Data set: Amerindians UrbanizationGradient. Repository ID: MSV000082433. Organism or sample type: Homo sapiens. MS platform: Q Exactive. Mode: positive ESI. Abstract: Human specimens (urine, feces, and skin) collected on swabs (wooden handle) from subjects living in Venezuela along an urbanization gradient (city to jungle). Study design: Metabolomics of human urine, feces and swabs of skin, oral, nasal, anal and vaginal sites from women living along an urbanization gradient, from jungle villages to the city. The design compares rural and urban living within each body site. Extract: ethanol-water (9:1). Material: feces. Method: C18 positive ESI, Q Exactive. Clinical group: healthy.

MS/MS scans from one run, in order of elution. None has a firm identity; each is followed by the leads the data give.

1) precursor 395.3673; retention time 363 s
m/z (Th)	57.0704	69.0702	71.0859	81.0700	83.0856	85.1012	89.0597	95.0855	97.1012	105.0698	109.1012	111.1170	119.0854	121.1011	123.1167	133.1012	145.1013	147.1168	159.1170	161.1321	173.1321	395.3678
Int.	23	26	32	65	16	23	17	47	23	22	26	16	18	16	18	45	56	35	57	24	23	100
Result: Ion C29H47+, likely [M+H-2H2O]+ of C29H50O2; structure open. Likely class: Steroids and steroid derivatives. (p = 0.86).
Peak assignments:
- 57.0704: C4H9+
- 69.0702: C5H9+
- 71.0859: C5H11+
- 81.0700: C6H9+
- 83.0856: C6H11+
- 85.1012: C6H13+
- 95.0855: C7H11+
- 97.1012: C7H13+
- 105.0698: C8H9+
- 109.1012: C8H13+
- 111.1170: C8H15+
- 119.0854: C9H11+
- 121.1011: C9H13+
- 123.1167: C9H15+
- 133.1012: C10H13+
- 145.1013: C11H13+
- 147.1168: C11H15+
- 159.1170: C12H15+
- 161.1321: C12H17+
- 173.1321: C13H17+
- 395.3678: precursor

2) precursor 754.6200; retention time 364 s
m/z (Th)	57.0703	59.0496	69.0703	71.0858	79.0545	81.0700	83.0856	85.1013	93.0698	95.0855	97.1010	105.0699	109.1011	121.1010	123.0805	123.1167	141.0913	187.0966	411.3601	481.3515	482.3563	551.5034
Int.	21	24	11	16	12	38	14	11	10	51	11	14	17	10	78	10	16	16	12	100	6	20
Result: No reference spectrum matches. Tentative formulas, best first: C44H84NO8+ (score 0.84, explains 100%). Top candidate: [M+H]+ of C44H83NO8. Assuming C44H84NO8+: fragment formulas: 551.5034 C35H67O4+, 481.3515 C28H49O6+, 411.3601 C29H47O+, 187.0966 C9H15O4+, 141.0913 C8H13O2+, 123.1167 C9H15+, 123.0805 C8H11O+, 121.1010 C9H13+, 109.1011 C8H13+, 105.0699 C8H9+, 97.1010 C7H13+, 95.0855 C7H11+, 93.0698 C7H9+, 85.1013 C6H13+, 83.0856 C6H11+, 81.0700 C6H9+, 79.0545 C6H7+, 71.0858 C5H11+, 69.0703 C5H9+, 59.0496 C3H7O+, 57.0703 C4H9+.

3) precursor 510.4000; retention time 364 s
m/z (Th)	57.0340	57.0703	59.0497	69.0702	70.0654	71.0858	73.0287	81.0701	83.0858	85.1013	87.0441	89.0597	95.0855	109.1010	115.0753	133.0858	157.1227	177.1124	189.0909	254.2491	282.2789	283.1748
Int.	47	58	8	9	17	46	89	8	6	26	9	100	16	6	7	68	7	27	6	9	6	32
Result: Ion C26H56NO8+, likely [M+NH4]+ of C26H52O8; structure open. (p = 0.90).
Chance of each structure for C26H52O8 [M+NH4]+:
- CCCCCCCCCCCCCC(=O)OCCOCCOCCOCCOCCOCCO: 30%
- something else: 70%
Peak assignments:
- 57.0340: C3H5O+
- 57.0703: C4H9+
- 59.0497: C3H7O+
- 69.0702: C5H9+
- 71.0858: C5H11+
- 73.0287: C3H5O2+
- 81.0701: C6H9+
- 83.0858: C6H11+
- 85.1013: C6H13+
- 87.0441: C4H7O2+
- 89.0597: C4H9O2+
- 95.0855: C7H11+
- 109.1010: C8H13+
- 115.0753: C6H11O2+
- 133.0858: C6H13O3+
- 157.1227: C9H17O2+
- 177.1124: C8H17O4+
- 189.0909: C12H13O2+
- 254.2491: C16H32NO+
- 283.1748: C12H27O7+

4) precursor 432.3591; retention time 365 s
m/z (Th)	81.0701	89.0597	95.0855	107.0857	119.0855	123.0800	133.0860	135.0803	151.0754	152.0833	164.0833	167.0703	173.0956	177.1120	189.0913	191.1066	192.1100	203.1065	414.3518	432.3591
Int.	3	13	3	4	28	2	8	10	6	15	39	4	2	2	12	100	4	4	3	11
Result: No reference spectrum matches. Tentative formulas, best first: C26H46N3O2+ (score 0.40, explains 83%); C24H51NO3P+ (score 0.18, explains 94%). By mass alone: 133.0860 C6H13O3+, 119.0855 C9H11+, 89.0597 C4H9O2+.

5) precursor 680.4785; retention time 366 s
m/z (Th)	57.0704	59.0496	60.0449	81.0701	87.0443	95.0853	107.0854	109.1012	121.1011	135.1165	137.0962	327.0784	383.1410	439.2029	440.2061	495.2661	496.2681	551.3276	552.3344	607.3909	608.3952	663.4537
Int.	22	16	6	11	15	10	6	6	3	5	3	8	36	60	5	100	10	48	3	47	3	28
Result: [M+NH4]+ of C42H63O4P, probably Tris(2,4-di-tert-butylphenyl)phosphate, CC(C)(C)c1ccc(OP(=O)(Oc2ccc(C(C)(C)C)cc2C(C)(C)C)Oc2ccc(C(C)(C)C)cc2C(C)(C)C)c(C(C)(C)C)c1. Likely class: Organic phosphoric acids and derivatives. (p = 0.83).
Chance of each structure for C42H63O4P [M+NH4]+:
- Tris(2,4-di-tert-butylphenyl)phosphate, CC(C)(C)c1ccc(OP(=O)(Oc2ccc(C(C)(C)C)cc2C(C)(C)C)Oc2ccc(C(C)(C)C)cc2C(C)(C)C)c(C(C)(C)C)c1: 83%
- something else: 17%
Peak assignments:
- 57.0704: C4H9+ from *C(C)(C)C
- 59.0496: C3H7O+
- 81.0701: C6H9+
- 95.0853: C7H11+
- 107.0854: C8H11+
- 109.1012: C8H13+
- 135.1165: C10H15+
- 327.0784: C18H16O4P+
- 383.1410: C22H24O4P+
- 439.2029: C26H32O4P+
- 495.2661: C30H40O4P+
- 551.3276: C34H48O4P+
- 607.3909: C38H56O4P+ (loss of C4H11N)
- 663.4537: C42H64O4P+ (loss of NH3)

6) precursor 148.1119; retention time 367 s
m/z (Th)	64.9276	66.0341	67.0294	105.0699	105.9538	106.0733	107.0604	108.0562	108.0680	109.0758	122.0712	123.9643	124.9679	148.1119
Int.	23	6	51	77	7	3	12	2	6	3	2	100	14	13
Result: The ion is C10H14N+. A better scan would help confirm this. Some main peaks are unassigned, so the spectrum may be mixed.

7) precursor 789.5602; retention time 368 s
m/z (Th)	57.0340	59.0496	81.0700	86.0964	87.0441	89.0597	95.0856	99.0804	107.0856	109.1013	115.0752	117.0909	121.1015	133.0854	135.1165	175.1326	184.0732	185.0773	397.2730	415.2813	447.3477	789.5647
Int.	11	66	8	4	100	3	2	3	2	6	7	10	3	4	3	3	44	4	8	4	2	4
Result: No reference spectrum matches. Formula: undetermined. By mass alone: 109.1013 C8H13+, 87.0441 C4H7O2+, 81.0700 C6H9+, 59.0496 C3H7O+, 57.0340 C3H5O+.

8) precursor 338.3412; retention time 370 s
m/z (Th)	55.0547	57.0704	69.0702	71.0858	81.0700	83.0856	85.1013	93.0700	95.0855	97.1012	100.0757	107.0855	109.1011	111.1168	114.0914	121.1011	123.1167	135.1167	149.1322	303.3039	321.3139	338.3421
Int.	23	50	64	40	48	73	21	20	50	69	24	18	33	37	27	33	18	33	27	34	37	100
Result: Ion C22H44NO+, likely [M+H]+ of C22H43NO; structure open. Likely class: Fatty Acyls. (p = 0.94).
Peak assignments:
- 55.0547: C4H7+
- 57.0704: C4H9+
- 69.0702: C5H9+
- 71.0858: C5H11+
- 81.0700: C6H9+
- 83.0856: C6H11+
- 85.1013: C6H13+
- 93.0700: C7H9+
- 95.0855: C7H11+
- 97.1012: C7H13+
- 100.0757: C5H10NO+
- 107.0855: C8H11+
- 109.1011: C8H13+
- 111.1168: C8H15+
- 114.0914: C6H12NO+
- 121.1011: C9H13+
- 123.1167: C9H15+
- 135.1167: C10H15+
- 149.1322: C11H17+
- 303.3039: C22H39+ (loss of H2O + NH3)
- 321.3139: C22H41O+ (loss of NH3)
- 338.3421: precursor

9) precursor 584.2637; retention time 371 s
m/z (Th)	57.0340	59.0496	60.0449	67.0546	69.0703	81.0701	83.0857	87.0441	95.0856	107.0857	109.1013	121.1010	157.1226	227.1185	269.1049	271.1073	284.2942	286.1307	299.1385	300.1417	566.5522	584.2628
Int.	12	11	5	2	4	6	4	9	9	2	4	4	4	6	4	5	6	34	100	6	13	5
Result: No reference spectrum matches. Formula: undetermined. By mass alone: 95.0856 C7H11+, 87.0441 C4H7O2+, 81.0701 C6H9+, 60.0449 C2H6NO+, 59.0496 C3H7O+, 57.0340 C3H5O+.

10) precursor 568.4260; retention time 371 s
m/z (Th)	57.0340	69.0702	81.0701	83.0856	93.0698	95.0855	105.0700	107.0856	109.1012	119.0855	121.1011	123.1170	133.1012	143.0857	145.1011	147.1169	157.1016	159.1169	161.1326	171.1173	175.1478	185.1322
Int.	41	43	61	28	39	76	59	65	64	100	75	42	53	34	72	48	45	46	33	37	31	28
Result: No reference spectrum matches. Tentative formulas, best first: C38H54N3O+ (score 0.16, explains 100%). By mass alone: 171.1173 C13H15+, 161.1326 C12H17+, 159.1169 C12H15+, 157.1016 C12H13+, 147.1169 C11H15+, 145.1011 C11H13+, 143.0857 C11H11+, 133.1012 C10H13+, 123.1170 C9H15+, 121.1011 C9H13+, 119.0855 C9H11+, 109.1012 C8H13+, 107.0856 C8H11+, 105.0700 C8H9+, 95.0855 C7H11+, 93.0698 C7H9+, 83.0856 C6H11+, 81.0701 C6H9+, 69.0702 C5H9+, 57.0340 C3H5O+.

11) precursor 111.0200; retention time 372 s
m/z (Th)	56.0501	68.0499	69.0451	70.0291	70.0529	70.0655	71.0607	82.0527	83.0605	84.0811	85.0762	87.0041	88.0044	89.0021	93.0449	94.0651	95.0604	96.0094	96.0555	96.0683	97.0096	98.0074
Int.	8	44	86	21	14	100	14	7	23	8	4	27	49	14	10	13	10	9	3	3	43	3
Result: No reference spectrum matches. Formula: undetermined.

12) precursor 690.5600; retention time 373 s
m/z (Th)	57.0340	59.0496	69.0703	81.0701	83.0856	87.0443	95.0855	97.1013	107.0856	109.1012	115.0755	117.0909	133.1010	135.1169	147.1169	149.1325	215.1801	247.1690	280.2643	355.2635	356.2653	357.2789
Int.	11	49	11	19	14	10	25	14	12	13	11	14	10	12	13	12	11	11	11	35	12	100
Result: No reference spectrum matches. Formula: undetermined. By mass alone: 149.1325 C11H17+, 147.1169 C11H15+, 135.1169 C10H15+, 133.1010 C10H13+, 115.0755 C6H11O2+, 109.1012 C8H13+, 107.0856 C8H11+, 97.1013 C7H13+, 95.0855 C7H11+, 87.0443 C4H7O2+, 83.0856 C6H11+, 81.0701 C6H9+, 69.0703 C5H9+, 59.0496 C3H7O+, 57.0340 C3H5O+.

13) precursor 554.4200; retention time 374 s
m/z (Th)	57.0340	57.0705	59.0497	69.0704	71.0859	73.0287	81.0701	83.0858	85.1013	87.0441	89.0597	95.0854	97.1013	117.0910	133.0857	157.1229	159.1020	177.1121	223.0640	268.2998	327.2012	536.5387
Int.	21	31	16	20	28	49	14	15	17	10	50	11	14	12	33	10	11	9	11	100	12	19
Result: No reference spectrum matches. Formula: undetermined. By mass alone: 159.1020 C8H15O3+, 157.1229 C9H17O2+, 117.0910 C6H13O2+, 97.1013 C7H13+, 95.0854 C7H11+, 89.0597 C4H9O2+, 87.0441 C4H7O2+, 85.1013 C6H13+, 83.0858 C6H11+, 81.0701 C6H9+, 73.0287 C3H5O2+, 71.0859 C5H11+, 69.0704 C5H9+, 59.0497 C3H7O+, 57.0705 C4H9+, 57.0340 C3H5O+. Commonly read as 89.0597 (polyethylene glycol unit), though other structures fit.

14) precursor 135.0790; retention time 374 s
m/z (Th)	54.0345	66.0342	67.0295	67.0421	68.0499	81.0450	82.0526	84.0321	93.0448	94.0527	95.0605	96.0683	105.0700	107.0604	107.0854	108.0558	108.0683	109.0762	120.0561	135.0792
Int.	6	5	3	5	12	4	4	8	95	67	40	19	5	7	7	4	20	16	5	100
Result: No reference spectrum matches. Formula: undetermined. Losses from the precursor: HCN to 108.0683. By mass alone: 107.0854 C8H11+, 107.0604 C6H7N2+, 95.0605 C5H7N2+, 93.0448 C5H5N2+, 68.0499 C4H6N+, 66.0342 C4H4N+.

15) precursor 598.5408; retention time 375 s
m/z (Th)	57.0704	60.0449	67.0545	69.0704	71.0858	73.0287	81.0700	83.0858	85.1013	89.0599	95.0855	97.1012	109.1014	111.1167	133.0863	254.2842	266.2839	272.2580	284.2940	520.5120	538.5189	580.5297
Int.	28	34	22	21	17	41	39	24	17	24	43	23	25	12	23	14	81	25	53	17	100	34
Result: Likely the lipid Cer 36:1;O4 (C36H71NO5, [M+H]+). (p = 0.80).
Peak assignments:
- 57.0704: C4H9+
- 60.0449: C2H6NO+
- 67.0545: C5H7+
- 69.0704: C5H9+
- 71.0858: C5H11+
- 73.0287: C3H5O2+
- 81.0700: C6H9+
- 83.0858: C6H11+
- 85.1013: C6H13+
- 95.0855: C7H11+
- 97.1012: C7H13+
- 109.1014: C8H13+
- 111.1167: C8H15+
- 254.2842: C17H36N+
- 266.2839: C18H36N+
- 272.2580: C16H34NO2+
- 284.2940: C18H38NO+
- 538.5189: C34H68NO3+ (loss of C2H4O2)
- 580.5297: C36H70NO4+ (loss of H2O)

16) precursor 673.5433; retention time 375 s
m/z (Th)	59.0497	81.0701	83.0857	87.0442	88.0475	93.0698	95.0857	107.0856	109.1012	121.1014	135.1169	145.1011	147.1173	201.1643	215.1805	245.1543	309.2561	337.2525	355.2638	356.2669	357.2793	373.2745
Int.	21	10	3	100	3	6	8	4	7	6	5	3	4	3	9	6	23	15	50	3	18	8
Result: Best ion formula, uncertain: C38H74NO8+. What was isolated is the M+1 isotope of that ion. (p = 0.72)

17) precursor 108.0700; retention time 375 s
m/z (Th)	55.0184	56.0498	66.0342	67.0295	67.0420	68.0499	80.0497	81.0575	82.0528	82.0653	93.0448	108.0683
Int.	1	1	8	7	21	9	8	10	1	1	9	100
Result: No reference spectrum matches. Formula: undetermined. By mass alone: 93.0448 C5H5N2+, 80.0497 C5H6N+, 68.0499 C4H6N+, 67.0295 C3H3N2+, 66.0342 C4H4N+.

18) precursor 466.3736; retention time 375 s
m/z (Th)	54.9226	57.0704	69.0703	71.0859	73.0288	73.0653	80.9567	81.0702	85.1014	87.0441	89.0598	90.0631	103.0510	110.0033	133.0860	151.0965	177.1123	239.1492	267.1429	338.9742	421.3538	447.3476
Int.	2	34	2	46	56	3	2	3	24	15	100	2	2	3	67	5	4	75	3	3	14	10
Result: Ion C24H52NO7+, likely [M+NH4]+ of C24H48O7; structure open. Likely class: Carboxylic acids and derivatives. (p = 0.90).
Chance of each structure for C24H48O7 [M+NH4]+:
- CCCCCCCCCCCCCC(=O)OCCOCCOCCOCCOCCO: 7%
- CCCCCCCCCCCCCOCCOCCOCCOCCOCCOC=O (in silico): 7%
- CCCCCCCCCCCCOCCOCCOCCOCCOCCOC(C)=O: 4%
- something else: 82%
Peak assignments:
- 57.0704: C4H9+
- 71.0859: C5H11+
- 73.0288: C3H5O2+
- 85.1014: C6H13+
- 87.0441: C4H7O2+
- 151.0965: C6H15O4+
- 239.1492: C10H23O6+
- 421.3538: C23H49O6+ (loss of CH3NO)

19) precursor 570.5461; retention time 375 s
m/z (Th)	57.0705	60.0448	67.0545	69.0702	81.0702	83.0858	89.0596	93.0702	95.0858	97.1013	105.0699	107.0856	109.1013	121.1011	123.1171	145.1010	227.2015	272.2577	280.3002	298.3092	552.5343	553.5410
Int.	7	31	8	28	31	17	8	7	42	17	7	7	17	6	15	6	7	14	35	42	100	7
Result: Tentatively the lipid Cer 35:0;O3 (C35H71NO4, [M+H]+). (p = 0.64).
Peak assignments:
- 57.0705: C4H9+
- 60.0448: C2H6NO+
- 67.0545: C5H7+
- 69.0702: C5H9+
- 81.0702: C6H9+
- 83.0858: C6H11+
- 93.0702: C7H9+
- 95.0858: C7H11+
- 97.1013: C7H13+
- 105.0699: C8H9+
- 107.0856: C8H11+
- 109.1013: C8H13+
- 121.1011: C9H13+
- 123.1171: C9H15+
- 145.1010: C11H13+
- 227.2015: C14H27O2+
- 272.2577: C16H34NO2+
- 280.3002: C19H38N+
- 298.3092: C19H40NO+
- 552.5343: C35H70NO3+ (loss of H2O)

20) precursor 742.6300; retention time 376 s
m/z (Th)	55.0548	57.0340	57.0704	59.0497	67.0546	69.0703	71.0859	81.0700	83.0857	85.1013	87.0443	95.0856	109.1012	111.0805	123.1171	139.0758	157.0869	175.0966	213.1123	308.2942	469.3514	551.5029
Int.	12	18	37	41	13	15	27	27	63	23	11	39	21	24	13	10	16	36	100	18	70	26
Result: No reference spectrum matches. Formula: undetermined. By mass alone: 123.1171 C9H15+, 111.0805 C7H11O+, 109.1012 C8H13+, 95.0856 C7H11+, 87.0443 C4H7O2+, 85.1013 C6H13+, 83.0857 C6H11+, 81.0700 C6H9+, 71.0859 C5H11+, 69.0703 C5H9+, 67.0546 C5H7+, 59.0497 C3H7O+, 57.0704 C4H9+, 57.0340 C3H5O+, 55.0548 C4H7+.

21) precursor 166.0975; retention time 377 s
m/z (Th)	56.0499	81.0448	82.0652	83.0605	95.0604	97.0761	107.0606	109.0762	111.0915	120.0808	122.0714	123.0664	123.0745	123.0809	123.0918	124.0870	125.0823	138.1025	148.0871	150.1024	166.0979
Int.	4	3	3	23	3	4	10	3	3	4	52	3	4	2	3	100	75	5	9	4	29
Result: Ion C8H12N3O+, likely [M+H]+ of C8H11N3O; structure open. (p = 0.88).
Chance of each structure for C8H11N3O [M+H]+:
- N-[(2-methylpyrimidin-4-yl)methyl]acetamide, CC(=O)NCc1ccnc(C)n1: 5%
- CC(=O)Cc1cnc(C)nc1N (in silico): 5%
- Cc1ncc(CCC=O)c(N)n1 (in silico): 3%
- something else: 87%
Peak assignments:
- 83.0605: C4H7N2+ (loss of C4H5NO)
- 97.0761: C5H9N2+ (loss of C3H3NO)
- 107.0606: C6H7N2+ (loss of C2H5NO)
- 122.0714: C6H8N3+ (loss of C2H4O)
- 124.0870: C6H10N3+ (loss of C2H2O)
- 138.1025: C7H12N3+ (loss of CO)
- 148.0871: C8H10N3+ (loss of H2O)
- 166.0979: precursor

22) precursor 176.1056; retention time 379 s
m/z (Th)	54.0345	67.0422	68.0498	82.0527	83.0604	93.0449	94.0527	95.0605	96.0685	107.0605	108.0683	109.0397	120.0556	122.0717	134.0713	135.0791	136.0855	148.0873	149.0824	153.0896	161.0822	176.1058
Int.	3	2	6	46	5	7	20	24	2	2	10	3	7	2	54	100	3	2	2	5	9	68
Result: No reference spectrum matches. Formula: undetermined. By mass alone: 161.0822 C8H9N4+, 134.0713 C7H8N3+, 120.0556 C6H6N3+, 68.0498 C4H6N+.
